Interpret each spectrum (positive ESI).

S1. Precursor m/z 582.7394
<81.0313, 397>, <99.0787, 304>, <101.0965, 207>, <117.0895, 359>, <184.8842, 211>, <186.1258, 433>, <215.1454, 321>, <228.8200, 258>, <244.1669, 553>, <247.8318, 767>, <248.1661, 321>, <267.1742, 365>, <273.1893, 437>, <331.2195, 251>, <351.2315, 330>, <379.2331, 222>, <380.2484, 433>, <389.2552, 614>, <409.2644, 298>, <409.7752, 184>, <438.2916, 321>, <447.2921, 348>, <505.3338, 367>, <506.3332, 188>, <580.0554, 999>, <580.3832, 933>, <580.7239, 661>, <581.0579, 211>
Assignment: Small ions: 101.0965 C6H13O+. It comes off at 9.1 min.

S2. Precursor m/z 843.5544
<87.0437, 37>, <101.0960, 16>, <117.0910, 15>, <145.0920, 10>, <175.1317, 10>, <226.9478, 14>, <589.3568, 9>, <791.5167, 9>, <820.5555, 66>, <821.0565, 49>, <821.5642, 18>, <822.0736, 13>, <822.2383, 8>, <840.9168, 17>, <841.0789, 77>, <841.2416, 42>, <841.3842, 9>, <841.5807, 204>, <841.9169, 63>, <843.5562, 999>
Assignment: Small ions: 117.0910 C6H13O2+, 87.0437 C4H7O2+. It comes off at 9.2 min.

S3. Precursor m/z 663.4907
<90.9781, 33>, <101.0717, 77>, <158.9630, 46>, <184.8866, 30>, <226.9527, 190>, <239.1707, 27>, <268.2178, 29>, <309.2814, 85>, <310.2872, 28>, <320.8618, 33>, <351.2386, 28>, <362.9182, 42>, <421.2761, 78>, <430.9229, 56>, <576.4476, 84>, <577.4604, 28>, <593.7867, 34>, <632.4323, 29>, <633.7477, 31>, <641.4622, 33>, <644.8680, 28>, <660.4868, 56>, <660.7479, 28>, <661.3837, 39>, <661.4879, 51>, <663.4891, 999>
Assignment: Ion formula probably C36H68N2NaO7+. A better scan would help confirm this. It comes off at 9.2 min.

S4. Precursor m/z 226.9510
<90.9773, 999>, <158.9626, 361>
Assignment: Reads as salt cluster ion (C3HO4F3Na3+). Estimated probability 0.97. It comes off at 9.3 min.

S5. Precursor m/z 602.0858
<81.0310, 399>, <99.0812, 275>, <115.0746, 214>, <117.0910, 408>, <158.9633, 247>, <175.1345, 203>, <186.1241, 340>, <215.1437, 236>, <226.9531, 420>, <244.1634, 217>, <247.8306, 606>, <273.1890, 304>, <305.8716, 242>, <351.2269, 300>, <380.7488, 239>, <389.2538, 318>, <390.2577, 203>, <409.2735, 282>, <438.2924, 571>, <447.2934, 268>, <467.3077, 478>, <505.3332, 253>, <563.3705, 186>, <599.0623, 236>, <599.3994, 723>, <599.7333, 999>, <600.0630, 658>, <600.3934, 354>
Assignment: Small ions: 117.0910 C6H13O2+, 99.0812 C6H11O+. It comes off at 9.3 min.

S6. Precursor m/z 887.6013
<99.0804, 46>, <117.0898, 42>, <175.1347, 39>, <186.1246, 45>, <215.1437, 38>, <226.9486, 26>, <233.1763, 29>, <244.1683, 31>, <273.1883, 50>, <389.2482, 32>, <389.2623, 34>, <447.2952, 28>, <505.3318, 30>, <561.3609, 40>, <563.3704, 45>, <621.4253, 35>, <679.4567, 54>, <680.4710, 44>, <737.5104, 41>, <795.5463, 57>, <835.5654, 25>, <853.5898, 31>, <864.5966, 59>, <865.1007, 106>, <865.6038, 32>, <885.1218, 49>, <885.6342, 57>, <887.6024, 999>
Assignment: No confident match or formula. It comes off at 9.3 min.

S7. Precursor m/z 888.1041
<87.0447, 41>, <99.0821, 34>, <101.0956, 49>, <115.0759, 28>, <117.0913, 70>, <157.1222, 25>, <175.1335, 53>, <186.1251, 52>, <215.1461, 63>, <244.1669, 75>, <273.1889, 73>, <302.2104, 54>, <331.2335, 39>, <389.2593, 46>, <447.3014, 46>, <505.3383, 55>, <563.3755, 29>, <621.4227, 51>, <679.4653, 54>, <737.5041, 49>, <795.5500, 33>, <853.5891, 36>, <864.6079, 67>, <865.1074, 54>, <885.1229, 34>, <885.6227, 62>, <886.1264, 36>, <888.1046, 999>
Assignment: Small ions: 117.0913 C6H13O2+, 115.0759 C6H11O2+, 87.0447 C4H7O2+. It comes off at 9.3 min.

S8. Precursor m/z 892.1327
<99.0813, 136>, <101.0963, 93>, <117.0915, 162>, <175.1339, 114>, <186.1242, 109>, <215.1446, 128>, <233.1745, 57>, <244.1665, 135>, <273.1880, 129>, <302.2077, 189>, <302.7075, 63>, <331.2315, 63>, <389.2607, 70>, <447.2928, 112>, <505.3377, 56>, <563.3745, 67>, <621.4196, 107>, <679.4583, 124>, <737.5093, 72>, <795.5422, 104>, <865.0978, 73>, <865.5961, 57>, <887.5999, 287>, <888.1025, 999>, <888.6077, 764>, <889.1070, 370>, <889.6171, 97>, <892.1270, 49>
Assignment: Small ions: 117.0915 C6H13O2+, 101.0963 C6H13O+. It comes off at 9.4 min.

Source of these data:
Organism: Homo sapiens
Mass spectrometer: maXis
Sample: material: feces
Data set: Danone fermentation study
Repository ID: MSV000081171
